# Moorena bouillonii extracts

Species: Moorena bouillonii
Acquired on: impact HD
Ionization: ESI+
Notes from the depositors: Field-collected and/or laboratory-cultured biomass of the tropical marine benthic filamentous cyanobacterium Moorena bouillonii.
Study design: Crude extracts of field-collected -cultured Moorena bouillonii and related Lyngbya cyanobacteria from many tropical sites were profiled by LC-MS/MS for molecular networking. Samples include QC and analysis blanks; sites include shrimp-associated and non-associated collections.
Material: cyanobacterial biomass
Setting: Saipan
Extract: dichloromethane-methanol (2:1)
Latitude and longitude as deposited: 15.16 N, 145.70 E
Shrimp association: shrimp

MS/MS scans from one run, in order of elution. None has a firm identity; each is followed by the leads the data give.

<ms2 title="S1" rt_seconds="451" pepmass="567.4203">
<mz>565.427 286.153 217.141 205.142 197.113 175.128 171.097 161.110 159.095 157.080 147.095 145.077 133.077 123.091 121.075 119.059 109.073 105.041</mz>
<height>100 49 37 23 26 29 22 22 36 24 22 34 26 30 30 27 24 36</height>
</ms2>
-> No confident formula. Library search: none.

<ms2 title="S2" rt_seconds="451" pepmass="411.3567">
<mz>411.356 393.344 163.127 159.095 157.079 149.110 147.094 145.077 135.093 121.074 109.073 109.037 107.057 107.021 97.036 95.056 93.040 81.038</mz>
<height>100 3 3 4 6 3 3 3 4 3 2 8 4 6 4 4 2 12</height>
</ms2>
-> No confident formula. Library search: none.

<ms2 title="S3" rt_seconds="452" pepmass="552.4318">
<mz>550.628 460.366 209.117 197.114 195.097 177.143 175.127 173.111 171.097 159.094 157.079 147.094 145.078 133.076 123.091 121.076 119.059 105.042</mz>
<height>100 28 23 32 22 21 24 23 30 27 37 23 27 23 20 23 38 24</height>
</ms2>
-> Small ions: 133.076 C8H9N2+, 123.091 C7H11N2+, 121.076 C7H9N2+. No confident formula. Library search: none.

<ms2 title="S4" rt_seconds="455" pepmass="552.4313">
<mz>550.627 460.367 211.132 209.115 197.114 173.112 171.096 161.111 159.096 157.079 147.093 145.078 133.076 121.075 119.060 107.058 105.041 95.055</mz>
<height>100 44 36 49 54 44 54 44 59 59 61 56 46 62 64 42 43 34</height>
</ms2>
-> Small ions: 133.076 C8H9N2+. No confident formula. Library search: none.

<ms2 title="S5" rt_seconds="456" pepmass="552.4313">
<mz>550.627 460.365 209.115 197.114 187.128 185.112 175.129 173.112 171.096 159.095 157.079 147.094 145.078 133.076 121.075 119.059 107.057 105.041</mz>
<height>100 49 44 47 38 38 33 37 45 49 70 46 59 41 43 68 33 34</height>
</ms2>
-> Small ions: 133.076 C8H9N2+, 121.075 C7H9N2+. No confident formula. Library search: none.

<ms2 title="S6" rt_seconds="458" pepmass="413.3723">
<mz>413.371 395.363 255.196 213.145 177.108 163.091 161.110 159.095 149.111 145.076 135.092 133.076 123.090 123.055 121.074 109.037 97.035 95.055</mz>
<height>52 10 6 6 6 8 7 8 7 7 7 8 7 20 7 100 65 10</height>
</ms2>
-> Small ions: 145.076 C9H9N2+, 135.092 C8H11N2+, 133.076 C8H9N2+. No confident formula. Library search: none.

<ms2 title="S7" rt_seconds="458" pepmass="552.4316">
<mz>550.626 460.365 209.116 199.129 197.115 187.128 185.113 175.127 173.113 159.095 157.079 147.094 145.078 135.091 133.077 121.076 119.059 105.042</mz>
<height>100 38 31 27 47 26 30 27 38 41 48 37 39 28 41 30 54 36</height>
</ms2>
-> Small ions: 135.091 C8H11N2+, 133.077 C8H9N2+, 121.076 C7H9N2+. No confident formula. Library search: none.

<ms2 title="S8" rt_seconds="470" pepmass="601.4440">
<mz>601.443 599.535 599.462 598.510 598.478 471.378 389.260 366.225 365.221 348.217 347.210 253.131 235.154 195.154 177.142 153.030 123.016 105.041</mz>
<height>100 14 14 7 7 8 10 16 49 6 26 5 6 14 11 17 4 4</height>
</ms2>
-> Small ions: 153.030 C6H5N2O3+. No confident formula. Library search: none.

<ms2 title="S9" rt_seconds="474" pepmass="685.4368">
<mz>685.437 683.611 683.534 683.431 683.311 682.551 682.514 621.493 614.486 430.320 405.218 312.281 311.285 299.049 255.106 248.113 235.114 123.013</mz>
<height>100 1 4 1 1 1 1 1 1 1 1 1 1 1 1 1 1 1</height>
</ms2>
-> The ion is C42H63NaO4P+. Another ion of the same compound would help confirm this.

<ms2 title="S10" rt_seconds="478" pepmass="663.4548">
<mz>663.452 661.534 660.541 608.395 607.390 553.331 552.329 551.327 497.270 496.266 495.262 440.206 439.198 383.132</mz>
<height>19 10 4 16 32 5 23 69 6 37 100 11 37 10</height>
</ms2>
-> The ion is C42H64O4P+. This scan alone may not settle the call.

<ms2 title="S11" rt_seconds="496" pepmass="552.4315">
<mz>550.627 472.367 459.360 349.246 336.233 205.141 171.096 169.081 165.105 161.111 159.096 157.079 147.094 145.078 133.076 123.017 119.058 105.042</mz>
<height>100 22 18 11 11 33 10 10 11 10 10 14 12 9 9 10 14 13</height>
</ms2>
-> Small ions: 133.076 C8H9N2+. No confident formula. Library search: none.

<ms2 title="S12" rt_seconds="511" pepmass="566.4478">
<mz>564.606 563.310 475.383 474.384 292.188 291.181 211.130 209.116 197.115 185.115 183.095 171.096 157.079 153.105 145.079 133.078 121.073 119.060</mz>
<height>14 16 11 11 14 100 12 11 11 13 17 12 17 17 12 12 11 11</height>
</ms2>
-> Precursor loses C3H9NO2 to 475.383. No confident formula. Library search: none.

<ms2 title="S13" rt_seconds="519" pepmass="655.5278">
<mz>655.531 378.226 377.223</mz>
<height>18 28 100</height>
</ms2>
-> No confident formula. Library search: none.

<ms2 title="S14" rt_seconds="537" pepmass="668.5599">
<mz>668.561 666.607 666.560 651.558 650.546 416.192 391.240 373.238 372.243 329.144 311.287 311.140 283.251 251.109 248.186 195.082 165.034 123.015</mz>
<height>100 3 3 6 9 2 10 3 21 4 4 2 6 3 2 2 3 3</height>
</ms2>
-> Tentative composition C43H74NO4+. This scan alone may not settle the call.

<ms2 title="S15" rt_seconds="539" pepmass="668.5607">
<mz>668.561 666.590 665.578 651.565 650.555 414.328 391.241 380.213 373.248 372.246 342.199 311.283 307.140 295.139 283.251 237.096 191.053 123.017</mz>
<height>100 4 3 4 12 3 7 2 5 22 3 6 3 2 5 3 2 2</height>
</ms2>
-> Tentative composition C43H74NO4+. This scan alone may not settle the call.
